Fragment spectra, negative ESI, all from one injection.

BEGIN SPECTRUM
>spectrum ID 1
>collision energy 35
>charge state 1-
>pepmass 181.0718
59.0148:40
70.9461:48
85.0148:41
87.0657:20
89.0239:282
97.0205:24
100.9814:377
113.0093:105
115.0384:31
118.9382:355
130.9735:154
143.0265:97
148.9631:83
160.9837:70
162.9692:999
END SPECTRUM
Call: Likely formula C6H14O6 ([M-H]-, ion C6H13O6-). Some main peaks are unassigned, so the spectrum may be mixed. Retention time: 20.5 min.

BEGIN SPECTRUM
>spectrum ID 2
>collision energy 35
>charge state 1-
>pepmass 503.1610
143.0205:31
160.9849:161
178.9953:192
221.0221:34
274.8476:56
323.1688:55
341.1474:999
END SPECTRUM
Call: Ion formula probably C18H31O16-. Another ion of the same compound would help confirm this. Retention time: 20.4 min.

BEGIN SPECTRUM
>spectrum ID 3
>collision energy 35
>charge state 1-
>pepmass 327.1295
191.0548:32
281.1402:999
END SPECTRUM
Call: Ion formula probably C12H23O10-. A better scan would help confirm this. Some main peaks are unassigned, so the spectrum may be mixed. Retention time: 21.7 min.

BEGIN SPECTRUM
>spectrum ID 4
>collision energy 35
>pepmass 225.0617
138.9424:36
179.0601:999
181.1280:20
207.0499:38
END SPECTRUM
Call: Ion formula C7H13O8-; adduct and structure open. Retention time: 21.9 min.

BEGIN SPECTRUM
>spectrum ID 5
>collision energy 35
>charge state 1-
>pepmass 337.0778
156.9285:21
175.0758:24
277.0564:999 [C10H13O9- (loss of C2H4O2)]
END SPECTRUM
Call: Ion formula probably C12H17O11-. Confidence 0.64. Retention time: 20.7 min.

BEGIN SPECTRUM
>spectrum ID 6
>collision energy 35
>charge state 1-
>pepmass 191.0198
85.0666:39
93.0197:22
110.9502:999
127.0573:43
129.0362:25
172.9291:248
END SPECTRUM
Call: Reads as inorganic or metal-containing ion. Confidence 0.65. Retention time: 21.4 min.

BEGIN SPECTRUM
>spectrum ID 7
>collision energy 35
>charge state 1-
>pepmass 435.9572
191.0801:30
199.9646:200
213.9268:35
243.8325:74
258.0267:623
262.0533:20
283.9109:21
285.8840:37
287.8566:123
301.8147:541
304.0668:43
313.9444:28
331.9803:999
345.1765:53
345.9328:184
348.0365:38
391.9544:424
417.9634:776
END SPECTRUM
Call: Reads as inorganic or metal-containing ion. Confidence 0.65. Retention time: 21.2 min.

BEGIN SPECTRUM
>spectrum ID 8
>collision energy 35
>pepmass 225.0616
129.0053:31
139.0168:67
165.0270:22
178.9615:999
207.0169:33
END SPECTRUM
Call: Ion formula probably C7H13O8-. A better scan would help confirm this. Some main peaks are unassigned, so the spectrum may be mixed. Retention time: 22.4 min.

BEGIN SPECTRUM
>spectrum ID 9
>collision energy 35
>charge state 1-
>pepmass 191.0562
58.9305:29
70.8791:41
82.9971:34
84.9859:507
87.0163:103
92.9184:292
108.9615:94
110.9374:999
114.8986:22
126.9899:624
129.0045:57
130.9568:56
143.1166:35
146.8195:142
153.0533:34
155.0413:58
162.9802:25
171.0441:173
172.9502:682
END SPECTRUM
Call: Ion formula probably C7H11O6-. A better scan would help confirm this. Some main peaks are unassigned, so the spectrum may be mixed. Retention time: 20.5 min.

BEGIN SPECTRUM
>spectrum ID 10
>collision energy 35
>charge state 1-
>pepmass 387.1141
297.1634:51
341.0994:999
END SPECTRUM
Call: Ion formula probably C13H23O13-. A better scan would help confirm this. Some main peaks are unassigned, so the spectrum may be mixed. Retention time: 20.6 min.

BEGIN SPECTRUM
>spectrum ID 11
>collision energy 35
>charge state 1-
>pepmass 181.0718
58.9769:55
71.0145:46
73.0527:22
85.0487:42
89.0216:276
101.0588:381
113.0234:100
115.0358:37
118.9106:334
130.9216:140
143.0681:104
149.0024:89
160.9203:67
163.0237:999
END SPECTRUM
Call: Likely formula C6H14O6 ([M-H]-, ion C6H13O6-). Some main peaks are unassigned, so the spectrum may be mixed. Retention time: 22.1 min.

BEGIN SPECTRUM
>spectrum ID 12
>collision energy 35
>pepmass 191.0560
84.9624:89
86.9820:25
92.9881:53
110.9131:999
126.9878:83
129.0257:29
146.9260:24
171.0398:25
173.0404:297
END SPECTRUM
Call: Likely formula C7H12O6 ([M-H]-, ion C7H11O6-). Some main peaks are unassigned, so the spectrum may be mixed. The spectrum may be mixed. Retention time: 21.6 min.

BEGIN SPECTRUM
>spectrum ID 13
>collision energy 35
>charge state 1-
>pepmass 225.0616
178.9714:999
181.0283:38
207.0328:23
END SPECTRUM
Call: Ion formula probably C7H13O8-. A better scan would help confirm this. Some main peaks are unassigned, so the spectrum may be mixed. Retention time: 20.1 min.

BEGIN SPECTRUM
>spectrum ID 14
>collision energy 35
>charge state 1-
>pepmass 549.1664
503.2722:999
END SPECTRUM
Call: Ion formula probably C19H33O18-. A better scan would help confirm this. Some main peaks are unassigned, so the spectrum may be mixed. Retention time: 20.3 min.

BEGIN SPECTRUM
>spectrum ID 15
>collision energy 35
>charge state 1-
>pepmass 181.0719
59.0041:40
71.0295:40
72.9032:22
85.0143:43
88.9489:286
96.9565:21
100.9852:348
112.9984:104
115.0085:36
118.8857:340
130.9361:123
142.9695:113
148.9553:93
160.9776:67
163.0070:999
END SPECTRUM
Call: Ion formula probably C6H13O6-. A better scan would help confirm this. Some main peaks are unassigned, so the spectrum may be mixed. Retention time: 20.0 min.

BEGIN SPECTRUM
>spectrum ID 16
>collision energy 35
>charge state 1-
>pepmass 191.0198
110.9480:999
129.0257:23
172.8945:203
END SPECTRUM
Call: Reads as inorganic or metal-containing ion. A better scan would help confirm this. Confidence 0.78. Retention time: 21.0 min.

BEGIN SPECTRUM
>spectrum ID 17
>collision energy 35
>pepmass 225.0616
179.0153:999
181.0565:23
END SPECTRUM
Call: Ion formula probably C7H13O8-. A better scan would help confirm this. Some main peaks are unassigned, so the spectrum may be mixed. Retention time: 21.2 min.

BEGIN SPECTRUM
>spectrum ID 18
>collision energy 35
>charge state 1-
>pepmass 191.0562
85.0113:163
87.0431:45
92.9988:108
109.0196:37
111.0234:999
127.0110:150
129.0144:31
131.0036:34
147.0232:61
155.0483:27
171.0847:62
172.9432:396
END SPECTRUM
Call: Ion formula probably C7H11O6-. A better scan would help confirm this. Some main peaks are unassigned, so the spectrum may be mixed. Retention time: 22.1 min.

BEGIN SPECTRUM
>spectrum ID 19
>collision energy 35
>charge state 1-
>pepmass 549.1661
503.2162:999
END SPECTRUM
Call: Ion formula probably C19H33O18-. A better scan would help confirm this. Some main peaks are unassigned, so the spectrum may be mixed. Retention time: 20.4 min.

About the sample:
Listed for the study as a whole: Petroselinum crispum, blank sample
Acquired on: LTQ-FT (Thermo Fisher Scientific)
This injection: cultivar: Paramount; tissue: shoot; treatment: greenhouse grown, 15N labeled; organism: Petroselinum crispum
Project: LC-MS analysis of parsley
Accession: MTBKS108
